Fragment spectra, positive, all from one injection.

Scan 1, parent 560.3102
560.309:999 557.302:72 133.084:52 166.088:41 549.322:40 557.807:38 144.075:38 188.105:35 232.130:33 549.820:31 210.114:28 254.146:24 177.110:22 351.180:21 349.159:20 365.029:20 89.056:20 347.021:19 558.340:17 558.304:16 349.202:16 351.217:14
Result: Tentative composition C27H46NO11+. A better scan would help confirm this. Elutes at 3.0 min.

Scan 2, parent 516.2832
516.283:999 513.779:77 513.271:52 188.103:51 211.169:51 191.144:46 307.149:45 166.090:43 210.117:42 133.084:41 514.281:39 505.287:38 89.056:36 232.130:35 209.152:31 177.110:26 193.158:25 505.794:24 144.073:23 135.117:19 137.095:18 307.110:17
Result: Fragments with one fitting formula: 135.117 C10H15+. Elutes at 2.9 min.

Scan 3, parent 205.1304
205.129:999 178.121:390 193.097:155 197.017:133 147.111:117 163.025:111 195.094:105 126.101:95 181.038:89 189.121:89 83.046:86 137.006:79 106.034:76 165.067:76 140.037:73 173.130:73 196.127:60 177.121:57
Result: The ion is C10H18N2NaO+. A better scan would help confirm this. Elutes at 3.0 min.

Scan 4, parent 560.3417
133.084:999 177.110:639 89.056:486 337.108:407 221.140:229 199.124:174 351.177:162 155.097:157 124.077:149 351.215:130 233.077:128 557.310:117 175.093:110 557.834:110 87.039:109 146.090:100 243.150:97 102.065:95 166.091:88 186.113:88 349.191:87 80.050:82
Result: Fragments with one fitting formula: 124.077 C7H10NO+, 80.050 C5H6N+. Elutes at 3.0 min.

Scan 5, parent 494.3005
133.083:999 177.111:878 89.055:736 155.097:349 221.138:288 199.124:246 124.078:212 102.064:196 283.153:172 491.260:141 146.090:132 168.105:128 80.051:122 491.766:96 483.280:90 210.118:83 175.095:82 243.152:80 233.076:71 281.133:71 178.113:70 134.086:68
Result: Fragments with one fitting formula: 146.090 C5H12N3O2+, 102.064 C3H8N3O+, 80.051 C5H6N+. Elutes at 2.9 min.

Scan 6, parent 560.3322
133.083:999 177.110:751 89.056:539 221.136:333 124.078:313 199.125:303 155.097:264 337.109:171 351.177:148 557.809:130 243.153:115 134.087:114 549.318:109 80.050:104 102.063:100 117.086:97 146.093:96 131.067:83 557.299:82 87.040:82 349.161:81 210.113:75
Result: Tentative composition C24H50NO13+. This spectrum alone may not be enough to confirm it. Elutes at 3.0 min.

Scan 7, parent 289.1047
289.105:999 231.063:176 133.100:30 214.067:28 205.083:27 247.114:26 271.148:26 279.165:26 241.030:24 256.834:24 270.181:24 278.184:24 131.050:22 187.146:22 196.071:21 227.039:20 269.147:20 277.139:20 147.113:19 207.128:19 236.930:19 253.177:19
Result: Candidate ion formulas, none certain: C16H17O5+ (score 0.14, explains 32%). Elutes at 3.1 min.

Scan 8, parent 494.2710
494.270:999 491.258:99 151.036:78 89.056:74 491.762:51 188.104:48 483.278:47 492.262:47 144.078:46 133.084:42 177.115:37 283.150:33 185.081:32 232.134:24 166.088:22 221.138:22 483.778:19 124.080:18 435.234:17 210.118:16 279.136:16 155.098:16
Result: Tentative composition C26H40NO8+. Another ion of the same compound would help confirm this. Elutes at 2.9 min.

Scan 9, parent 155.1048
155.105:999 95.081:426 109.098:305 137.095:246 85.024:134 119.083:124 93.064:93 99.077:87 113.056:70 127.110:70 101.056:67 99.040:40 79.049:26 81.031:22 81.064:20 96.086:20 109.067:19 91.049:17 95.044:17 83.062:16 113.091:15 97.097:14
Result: The ion is C9H15O2+. A better scan would help confirm this. Elutes at 3.1 min.

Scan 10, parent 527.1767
181.049:999[C9H9O4+] 185.079:302[C9H13O4+] 343.103:179[C15H19O9+ loss of C9H12O4] 182.051:145 199.061:118[C9H11O5+] 524.285:113 265.140:101[C15H21O4+] 325.092:101[C15H17O8+] 283.154:86[C15H23O5+] 524.783:78 525.286:63 525.239:37 525.201:29 344.103:27 275.096:24 186.082:23 267.159:22 153.054:22
Result: Tentatively COc1cc(C(=O)OCC2OC(Oc3cc(OC)c(OC)c(OC)c3)C(O)C(O)C2O)cc(OC)c1O or a related isomer (C24H30O13, [M+H]+). Class: Tannins. (p = 0.52). Elutes at 2.9 min.
Structure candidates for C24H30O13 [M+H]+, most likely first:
COc1cc(C(=O)OCC2OC(Oc3cc(OC)c(OC)c(OC)c3)C(O)C(O)C2O)cc(OC)c1O, p=0.12
COc1cc(OC)c(OC2OC(COC(=O)c3cc(OC)c(O)c(OC)c3)C(O)C(O)C2O)c(OC)c1 (in silico), p=0.04
none of these, p=0.84

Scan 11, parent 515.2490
191.142:999[C13H19O+] 133.099:422 209.154:352[C13H21O2+] 513.275:242 133.083:202 163.058:159[C6H11O5+] 137.095:150[C9H13O+] 192.144:113 127.035:80 89.056:75 307.104:74[C12H19O9+] 145.048:68[C6H9O4+] 177.110:68[C8H17O4+] 271.080:59[C12H15O7+] 144.075:55 166.087:51 103.037:51[C4H7O3+] 134.102:51 188.100:51 289.094:50 307.151:44[C17H23O5+] 513.188:43
Result: Likely formula C25H38O11 ([M+H]+, ion C25H39O11+). (p = 0.82). Elutes at 2.9 min.
Structure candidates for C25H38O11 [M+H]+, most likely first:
CC1=CC(=O)CC(C)(C)C1C=CC(C)OC1OC(CO)C(O)C(OC(=O)CC(C)(O)CC(=O)O)C1O (in silico), p=0.09
CC1=CC(=O)CC(C)(C)C1C=CC(C)OC1OC(COC(=O)CC(C)(O)CC(=O)O)C(O)C(O)C1O (in silico), p=0.09
none of these, p=0.82

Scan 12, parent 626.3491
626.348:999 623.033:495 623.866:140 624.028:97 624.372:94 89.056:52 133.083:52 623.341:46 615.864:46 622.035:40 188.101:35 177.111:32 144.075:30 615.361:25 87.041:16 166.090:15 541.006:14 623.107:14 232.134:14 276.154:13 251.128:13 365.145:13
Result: Tentative composition C32H52NO11+. A better scan would help confirm this. Elutes at 3.0 min.

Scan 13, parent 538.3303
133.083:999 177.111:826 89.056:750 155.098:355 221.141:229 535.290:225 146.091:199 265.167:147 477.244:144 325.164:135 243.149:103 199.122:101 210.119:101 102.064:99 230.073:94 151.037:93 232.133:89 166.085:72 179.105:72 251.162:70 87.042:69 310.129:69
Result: Fragments with one fitting formula: 102.064 C3H8N3O+, 87.042 C4H7O2+. Elutes at 3.0 min.

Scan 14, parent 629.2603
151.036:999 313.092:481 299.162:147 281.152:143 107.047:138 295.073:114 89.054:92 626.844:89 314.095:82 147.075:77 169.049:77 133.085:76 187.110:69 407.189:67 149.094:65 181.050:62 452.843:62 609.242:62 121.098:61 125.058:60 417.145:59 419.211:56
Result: The ion is C33H41O12+. A better scan would help confirm this. Some main peaks are unassigned, so the spectrum may be mixed. Elutes at 3.1 min.

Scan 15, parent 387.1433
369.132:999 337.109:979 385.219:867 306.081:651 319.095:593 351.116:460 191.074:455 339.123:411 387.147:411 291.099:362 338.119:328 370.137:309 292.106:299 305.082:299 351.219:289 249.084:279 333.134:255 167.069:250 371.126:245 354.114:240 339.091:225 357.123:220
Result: Tentative composition C21H23O7+. Some main peaks are unassigned, so the spectrum may be mixed. Elutes at 3.1 min.

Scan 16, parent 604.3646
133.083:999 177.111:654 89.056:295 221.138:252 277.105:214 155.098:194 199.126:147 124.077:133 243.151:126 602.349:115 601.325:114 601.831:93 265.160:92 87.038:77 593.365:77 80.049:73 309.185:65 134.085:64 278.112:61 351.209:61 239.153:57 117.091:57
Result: Fragments with one fitting formula: 124.077 C7H10NO+, 80.049 C5H6N+. Elutes at 3.0 min.

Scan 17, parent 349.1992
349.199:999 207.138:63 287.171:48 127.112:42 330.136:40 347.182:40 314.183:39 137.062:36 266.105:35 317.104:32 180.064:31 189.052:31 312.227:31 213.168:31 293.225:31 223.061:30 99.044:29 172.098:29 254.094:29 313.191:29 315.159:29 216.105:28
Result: The ion is C20H29O5+. A better scan would help confirm this. Elutes at 3.1 min.

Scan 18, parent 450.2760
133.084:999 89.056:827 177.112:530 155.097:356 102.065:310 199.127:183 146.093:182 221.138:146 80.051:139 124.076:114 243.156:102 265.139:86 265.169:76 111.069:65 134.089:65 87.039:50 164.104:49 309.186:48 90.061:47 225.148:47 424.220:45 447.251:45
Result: Fragments with one fitting formula: 124.076 C7H10NO+, 80.051 C5H6N+. Elutes at 2.9 min.

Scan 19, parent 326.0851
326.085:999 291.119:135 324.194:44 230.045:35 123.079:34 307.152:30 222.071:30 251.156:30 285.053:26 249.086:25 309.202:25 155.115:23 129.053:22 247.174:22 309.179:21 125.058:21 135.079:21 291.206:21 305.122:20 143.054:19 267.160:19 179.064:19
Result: Tentative composition C18H14ClFN3+. Elutes at 3.1 min.

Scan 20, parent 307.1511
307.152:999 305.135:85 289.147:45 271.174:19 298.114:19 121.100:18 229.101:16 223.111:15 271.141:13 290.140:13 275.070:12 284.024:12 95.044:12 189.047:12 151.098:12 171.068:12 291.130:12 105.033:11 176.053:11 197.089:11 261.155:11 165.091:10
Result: Tentative composition C15H24NaO5+. A better scan would help confirm this. Elutes at 2.8 min.

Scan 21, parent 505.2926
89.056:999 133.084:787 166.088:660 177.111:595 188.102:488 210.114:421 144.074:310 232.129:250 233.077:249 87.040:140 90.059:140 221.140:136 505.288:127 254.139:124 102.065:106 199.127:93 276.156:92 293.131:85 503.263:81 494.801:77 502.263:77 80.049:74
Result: Fragments with one fitting formula: 80.049 C5H6N+. Elutes at 2.9 min.

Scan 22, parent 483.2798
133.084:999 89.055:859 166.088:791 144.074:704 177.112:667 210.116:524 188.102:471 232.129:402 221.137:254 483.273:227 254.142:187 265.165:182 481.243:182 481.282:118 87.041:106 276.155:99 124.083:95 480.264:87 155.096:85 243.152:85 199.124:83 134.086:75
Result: Fragments with one fitting formula: 144.074 C5H10N3O2+. Elutes at 2.9 min.

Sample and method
Sample origin: Homo sapiens
Instrument: maXis
Sample: material: skin; clinical group: healthy
Data set: DrugMetabolism
